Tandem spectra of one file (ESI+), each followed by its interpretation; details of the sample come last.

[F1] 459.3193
(81.069,5.5) "C6H9+"
(89.060,32.6)
(93.073,4.9)
(123.117,5.8) "C9H15+"
(124.079,9.6)
(133.086,26.1)
(161.123,5.8)
(177.110,7.9)
(221.145,5.4)
(243.155,6.4)
(283.262,100.0) "C18H35O2+"
(284.267,18.1)
(307.262,5.6) "C20H35O2+"
(340.211,9.6)
(381.308,4.4)
(457.327,6.3)
-> Ion formula probably C27H43N2O4+. This scan alone may not settle the call. RT = 7.4 min

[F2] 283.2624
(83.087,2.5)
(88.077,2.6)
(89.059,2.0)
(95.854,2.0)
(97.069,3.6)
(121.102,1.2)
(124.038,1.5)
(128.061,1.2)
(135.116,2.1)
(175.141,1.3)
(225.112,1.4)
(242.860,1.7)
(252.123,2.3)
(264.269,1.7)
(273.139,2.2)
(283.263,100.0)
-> The ion is C18H35O2+. This scan alone may not settle the call. RT = 7.5 min

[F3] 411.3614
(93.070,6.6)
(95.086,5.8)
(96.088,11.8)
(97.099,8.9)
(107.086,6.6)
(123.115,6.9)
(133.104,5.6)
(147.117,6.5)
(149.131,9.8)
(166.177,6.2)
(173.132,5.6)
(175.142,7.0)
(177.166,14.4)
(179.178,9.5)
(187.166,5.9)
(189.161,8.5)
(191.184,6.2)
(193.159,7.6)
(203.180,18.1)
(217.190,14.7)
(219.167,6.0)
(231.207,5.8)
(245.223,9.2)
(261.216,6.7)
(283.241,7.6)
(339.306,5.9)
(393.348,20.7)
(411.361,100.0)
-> The ion is C29H47O+. RT = 7.4 min

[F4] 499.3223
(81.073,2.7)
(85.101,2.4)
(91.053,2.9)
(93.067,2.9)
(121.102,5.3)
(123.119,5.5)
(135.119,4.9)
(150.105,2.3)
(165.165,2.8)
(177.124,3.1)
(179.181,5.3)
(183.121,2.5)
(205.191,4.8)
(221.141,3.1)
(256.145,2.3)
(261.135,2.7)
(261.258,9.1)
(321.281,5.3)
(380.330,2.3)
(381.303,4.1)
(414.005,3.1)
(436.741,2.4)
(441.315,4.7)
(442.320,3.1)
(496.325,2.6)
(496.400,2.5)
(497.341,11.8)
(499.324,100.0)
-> Fragments with one fitting formula: 165.165 C12H21+, 121.102 C9H13+, 85.101 C6H13+. Formula: undetermined. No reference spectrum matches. RT = 7.5 min

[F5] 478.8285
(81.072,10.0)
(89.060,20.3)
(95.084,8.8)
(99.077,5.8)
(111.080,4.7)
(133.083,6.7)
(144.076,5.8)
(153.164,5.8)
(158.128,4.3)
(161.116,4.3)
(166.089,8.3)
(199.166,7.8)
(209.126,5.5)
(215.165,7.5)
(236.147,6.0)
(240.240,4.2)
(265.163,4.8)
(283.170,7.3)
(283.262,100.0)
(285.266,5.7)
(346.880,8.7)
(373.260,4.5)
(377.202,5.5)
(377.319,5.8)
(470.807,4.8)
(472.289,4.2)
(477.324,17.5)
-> Fragments with one fitting formula: 153.164 C11H21+, 89.060 C4H9O2+. Often a marker: 89.060 (polyethylene glycol unit); isomers are possible. Formula: undetermined. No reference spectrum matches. RT = 7.4 min

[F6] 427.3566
(83.085,8.3) "C6H11+"
(85.028,18.6) "C4H5O2+"
(97.101,16.7) "C7H13+"
(107.088,5.7)
(137.095,6.2) "C9H13O+"
(149.092,9.8)
(156.076,6.1)
(162.065,5.7)
(165.090,77.6) "C10H13O2+"
(166.092,15.5)
(177.093,9.3) "C11H13O2+"
(199.106,11.9)
(203.107,12.3) "C13H15O2+"
(205.123,12.3) "C13H17O2+"
(219.136,12.5) "C14H19O2+"
(294.317,6.2)
(301.208,13.1)
(308.312,5.9)
(312.286,7.0)
(322.306,30.1)
(345.279,8.0) "C23H37O2+ loss of C6H10"
(357.273,6.1)
(359.291,9.7) "C24H39O2+ loss of C5H8"
(371.293,13.4) "C25H39O2+ loss of C4H8"
(409.304,8.1)
(409.348,12.3) "C29H45O+ loss of H2O"
(425.297,13.8)
(427.356,100.0) "precursor"
-> Ion formula probably C29H47O2+. RT = 7.5 min.
Possible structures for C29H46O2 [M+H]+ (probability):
- CC(C)=CCCC(C)=CCCC(C)CCCC1(C)CCc2c(C)c(O)c(C)c(C)c2O1 39%
- C=CC(C(C)CCC=C(C)CCCC(C)C)C1(C)CCc2c(C)c(O)c(C)c(C)c2O1 6%
- CC(C)=CCCC(C)CCCC(C)=CCCC1(C)CCc2c(C)c(O)c(C)c(C)c2O1 (in silico) 3%
- other 52%

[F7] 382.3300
(89.060,5.7)
(98.079,4.7)
(100.075,12.5) "C5H10NO+"
(118.085,100.0) "C5H12NO2+"
(119.087,7.1)
(123.113,6.4)
(135.116,12.8) "C10H15+"
(141.999,4.3)
(163.145,6.6)
(245.122,5.0)
(247.242,4.5) "C18H31+"
(283.265,10.4) "C18H35O2+ loss of C5H9NO"
(309.186,5.7)
(351.211,5.4)
(364.324,5.2) "C23H42NO2+ loss of H2O"
(365.296,4.7)
(365.332,4.0)
(382.328,24.4) "precursor"
-> Likely formula C23H43NO3 ([M+H]+, ion C23H44NO3+). Class: Carboxylic acids and derivatives. RT = 7.6 min

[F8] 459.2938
(81.074,4.7)
(89.060,12.1) "C4H9O2+"
(97.096,4.4)
(111.113,3.6)
(123.119,7.2)
(124.087,3.4)
(131.083,3.5)
(133.084,16.9)
(137.131,5.0) "C10H17+"
(156.095,4.3)
(165.089,4.1) "C10H13O2+"
(171.135,7.1)
(175.094,4.4)
(177.104,6.2)
(180.145,4.0)
(199.171,6.5) "C12H23O2+"
(242.843,5.2)
(277.145,3.5)
(283.261,75.2) "C18H35O2+"
(284.265,18.6)
(285.264,5.4)
(302.196,3.5)
(310.309,3.6)
(390.241,4.7)
(415.317,3.5)
(444.213,3.6)
(457.385,4.3)
(459.294,100.0) "precursor"
-> Ion formula probably C24H43O8+. This scan alone may not settle the call. RT = 7.4 min

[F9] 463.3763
(85.096,4.0)
(98.105,5.0)
(123.116,5.7) "C9H15+"
(133.082,4.3)
(151.071,4.7)
(165.090,75.9) "C10H13O2+"
(166.096,4.0)
(177.090,7.0) "C11H13O2+"
(189.125,5.7) "C13H17O+"
(191.109,8.3)
(203.109,10.1)
(205.117,6.9)
(217.116,5.0)
(223.200,4.9)
(231.126,4.2)
(395.742,6.0)
(409.344,4.6) "C29H45O+ loss of 3 H2O"
(427.354,100.0) "C29H47O2+ loss of 2 H2O"
(428.363,35.8)
(428.752,4.2)
(429.366,9.3)
(445.375,7.2)
-> Tentatively Cc1c(C)c2c(c(C)c1O)CCC(C)(CCCC(C)CCCC(C)(O)CCCC(C)(C)O)O2 or a related isomer (C29H50O4, [M+H]+). Class: Prenol lipids. RT = 7.5 min.
Possible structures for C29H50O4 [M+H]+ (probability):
- Cc1c(C)c2c(c(C)c1O)CCC(C)(CCCC(C)CCCC(C)(O)CCCC(C)(C)O)O2 37%
- CC1=C(C)C(=O)C(CCC(C)(O)CCCC(C)CCCC(C)CCCC(C)(C)O)=C(C)C1=O 10%
- Cc1c(C)c2c(c(C)c1O)CCC(C)(CCCC(C)CC(O)CC(C)CCCC(C)(C)O)O2 9%
- Cc1c(C)c2c(c(C)c1O)CC(O)C(C)(CCCC(C)CCCC(C)CCCC(C)CO)O2 (in silico) 4%
- other 40%

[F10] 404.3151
(120.081,58.0) "C8H10N+"
(121.083,8.0)
(166.085,100.0)
(167.088,10.8)
(283.262,46.0) "C18H35O2+"
(284.265,13.7)
(404.315,14.6) "precursor"
-> Likely formula C23H43NO3 ([M+Na]+, ion C23H43NNaO3+). Class: Carboxylic acids and derivatives. Another ion of the same compound would help confirm this. RT = 7.5 min

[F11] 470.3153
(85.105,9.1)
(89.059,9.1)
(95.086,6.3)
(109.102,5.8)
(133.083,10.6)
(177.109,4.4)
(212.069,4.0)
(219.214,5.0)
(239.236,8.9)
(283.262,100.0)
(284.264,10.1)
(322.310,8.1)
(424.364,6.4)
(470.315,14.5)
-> Fragments with one fitting formula: 109.102 C8H13+, 95.086 C7H11+, 89.059 C4H9O2+. Formula: undetermined. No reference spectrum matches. RT = 7.4 min

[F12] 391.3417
(89.060,100.0)
(90.065,8.2)
(99.117,7.8) "C7H15+"
(107.070,17.1) "C4H11O3+"
(111.115,23.2)
(113.130,8.5)
(127.151,12.3)
(130.049,10.9)
(133.063,11.6)
(133.084,21.8)
(134.087,8.2)
(135.105,8.2)
(175.112,8.2)
(177.114,17.4)
(195.127,33.4)
(196.118,8.2)
(201.120,7.2)
(203.817,7.5)
(240.096,9.2)
(241.269,14.7)
(245.225,7.5)
(261.260,11.3)
(277.102,7.2)
(283.261,8.2)
(329.306,8.9) "C20H41O3+ loss of C2H6O2"
(344.294,9.9)
(356.144,7.5)
(391.345,44.7) "precursor"
-> Likely formula C22H46O5 ([M+H]+, ion C22H47O5+). This scan alone may not settle the call. RT = 7.4 min.
Possible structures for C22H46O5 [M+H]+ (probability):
- 2-[2-[2-(2-tetradecoxyethoxy)ethoxy]ethoxy]ethanol, CCCCCCCCCCCCCCOCCOCCOCCOCCO 33%
- 2-[2-[2-(2-tetradecan-6-yloxyethoxy)ethoxy]ethoxy]ethanol, CCCCCCCCC(CCCCC)OCCOCCOCCOCCO 4%
- other 63%

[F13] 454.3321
(83.085,8.4) "C6H11+"
(85.105,10.6)
(96.088,8.4)
(98.985,9.3)
(116.996,12.8)
(120.080,45.8) "C8H10N+"
(121.084,8.7)
(131.083,19.6)
(137.134,10.3) "C10H17+"
(157.126,8.1)
(166.085,100.0) "C9H12NO2+"
(167.089,8.1)
(177.108,7.5)
(178.144,9.3) "C8H20NO3+"
(185.082,7.8)
(206.150,9.3)
(225.217,7.5)
(239.198,7.2) "C15H27O2+"
(271.251,9.7)
(274.209,7.8)
(280.718,8.1)
(282.282,7.5)
(287.272,7.5) "C21H35+"
(289.314,9.0)
(333.283,7.5)
(341.249,9.0) "C23H33O2+"
(392.805,8.4)
(418.342,7.5)
-> Ion formula probably C29H44NO3+. Class: Carboxylic acids and derivatives. RT = 7.5 min

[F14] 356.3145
(75.026,5.5)
(76.028,4.8)
(81.071,11.6) "C6H9+"
(85.047,5.5)
(95.086,13.8) "C7H11+"
(96.092,7.2)
(109.097,9.6)
(110.102,5.5)
(118.086,100.0) "C5H12NO2+"
(123.114,5.3)
(131.090,10.5)
(137.133,15.3) "C10H17+"
(139.150,7.4)
(172.121,5.5)
(194.163,5.0)
(207.171,5.3)
(239.233,12.7)
(265.252,9.2) "C18H33O+ loss of C3H9NO2"
(310.310,23.2) "C20H40NO+ loss of CH2O2"
(313.288,6.5)
(314.284,8.1)
(329.286,5.5)
(331.304,17.5)
(332.303,6.6)
(333.305,5.9)
(338.335,5.0)
(340.223,7.4)
(356.311,33.2)
-> Likely N-Palmitoyl valine, CCCCCCCCCCCCCCCC(=O)NC(C(=O)O)C(C)C or a close isomer (C21H41NO3, [M+H]+). Class: Carboxylic acids and derivatives. RT = 7.4 min.
Possible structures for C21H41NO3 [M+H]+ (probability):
- N-Palmitoyl valine, CCCCCCCCCCCCCCCC(=O)NC(C(=O)O)C(C)C 34%
- other 66%

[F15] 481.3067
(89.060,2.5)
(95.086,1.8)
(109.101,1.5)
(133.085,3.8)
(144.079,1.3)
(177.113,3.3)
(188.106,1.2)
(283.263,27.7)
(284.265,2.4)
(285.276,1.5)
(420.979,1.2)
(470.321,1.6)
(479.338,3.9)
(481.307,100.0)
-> Fragments with one fitting formula: 109.101 C8H13+, 89.060 C4H9O2+. Formula: undetermined. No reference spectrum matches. RT = 7.4 min

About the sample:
Source: Homo sapiens
MS platform: maXis
Study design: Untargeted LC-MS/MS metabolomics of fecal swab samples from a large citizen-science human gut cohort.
Clinical group: healthy
Extract: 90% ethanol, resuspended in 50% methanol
Material: feces
Dataset: AmericanGut3K dataset
Tags: Fecal
